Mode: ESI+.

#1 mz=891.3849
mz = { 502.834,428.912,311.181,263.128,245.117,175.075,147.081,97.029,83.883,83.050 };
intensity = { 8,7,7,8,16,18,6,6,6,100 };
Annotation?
Best ion formula, uncertain: C41H63O21+. This ion alone may not settle the call. Eluted at 7.2 min.

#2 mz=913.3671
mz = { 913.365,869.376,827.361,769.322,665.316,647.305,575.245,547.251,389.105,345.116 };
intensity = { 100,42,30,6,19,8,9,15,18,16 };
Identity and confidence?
Best ion formula, uncertain: C41H62NaO21+. Eluted at 7.2 min.

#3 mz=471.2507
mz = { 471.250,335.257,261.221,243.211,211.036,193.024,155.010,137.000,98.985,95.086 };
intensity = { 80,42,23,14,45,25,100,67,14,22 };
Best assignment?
Best ion formula, uncertain: C24H40O7P+. Eluted at 7.3 min.

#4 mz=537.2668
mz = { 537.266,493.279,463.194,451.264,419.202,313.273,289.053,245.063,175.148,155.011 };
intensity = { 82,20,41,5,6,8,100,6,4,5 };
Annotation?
Ion C26H42NaO10+, likely [M+Na]+ of C26H42O10; structure open. Eluted at 7.3 min.

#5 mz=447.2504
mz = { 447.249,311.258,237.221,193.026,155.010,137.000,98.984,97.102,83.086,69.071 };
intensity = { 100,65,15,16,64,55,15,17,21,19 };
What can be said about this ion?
Fragment formulas: 311.258 C19H35O3+, 155.010 C3H8O5P+, 137.000 C3H6O4P+. Best ion formula, uncertain: C22H40O7P+. Eluted at 7.4 min.

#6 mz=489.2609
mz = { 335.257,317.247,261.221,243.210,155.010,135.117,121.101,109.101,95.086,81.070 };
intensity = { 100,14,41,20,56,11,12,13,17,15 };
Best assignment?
Fragment formulas: 335.257 C21H35O3+, 261.221 C18H29O+, 243.210 C18H27+, 155.010 C3H8O5P+, 95.086 C7H11+, 81.070 C6H9+. Best ion formula, uncertain: C24H42O8P+. Likely class: Glycerophospholipids. Eluted at 7.4 min.

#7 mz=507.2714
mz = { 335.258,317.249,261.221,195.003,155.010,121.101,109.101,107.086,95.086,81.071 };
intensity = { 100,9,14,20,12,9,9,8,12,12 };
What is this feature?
Probably LPG 18:3, C24H43O9P, as [M+H]+. Eluted at 7.7 min.

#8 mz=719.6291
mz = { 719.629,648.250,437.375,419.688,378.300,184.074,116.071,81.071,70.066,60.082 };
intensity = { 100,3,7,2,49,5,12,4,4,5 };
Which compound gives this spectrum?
Candidate ion formulas, none certain: C44H83N2O5+ (score 0.52, explains 80%). Low-mass fragments fit 116.071 C5H10NO2+, 70.066 C4H8N+, 60.082 C3H10N+. Eluted at 7.7 min.

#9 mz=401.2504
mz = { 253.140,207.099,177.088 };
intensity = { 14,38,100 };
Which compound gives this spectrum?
Candidate ion formulas, none certain: C19H38NaO7+ (score 0.30, explains 96%). Eluted at 7.8 min.

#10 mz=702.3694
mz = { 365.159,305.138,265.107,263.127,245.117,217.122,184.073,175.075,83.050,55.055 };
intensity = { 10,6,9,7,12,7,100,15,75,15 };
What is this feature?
Candidate ion formulas, none certain: C34H56NO14+ (score 0.56, explains 100%). If right, neutral C34H52O14, [M+NH4]+. Low-mass fragments fit 83.050 C5H7O+, 55.055 C4H7+. Eluted at 7.9 min.

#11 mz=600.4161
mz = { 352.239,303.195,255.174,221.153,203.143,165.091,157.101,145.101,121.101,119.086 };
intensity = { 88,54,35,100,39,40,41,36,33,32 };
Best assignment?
Low-mass fragments fit 157.101 C12H13+, 145.101 C11H13+, 121.101 C9H13+. Eluted at 8.3 min.

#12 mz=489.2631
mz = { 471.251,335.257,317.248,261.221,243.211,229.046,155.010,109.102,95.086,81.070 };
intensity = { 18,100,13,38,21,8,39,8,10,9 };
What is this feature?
Assigned ions: 335.257 C21H35O3+, 261.221 C18H29O+, 155.010 C3H8O5P+. Best ion formula, uncertain: C24H42O8P+. Likely class: Glycerophospholipids. Eluted at 8.5 min.

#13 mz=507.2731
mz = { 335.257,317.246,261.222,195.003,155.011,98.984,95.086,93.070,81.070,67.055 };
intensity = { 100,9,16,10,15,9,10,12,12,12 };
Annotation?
Probably LPG 18:3, C24H43O9P, as [M+H]+. Eluted at 8.5 min.

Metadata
Source: Senecio
Instrument: Orbitrap Fusion
Material: leaf
Setting: botanical garden, adult live plants
Project: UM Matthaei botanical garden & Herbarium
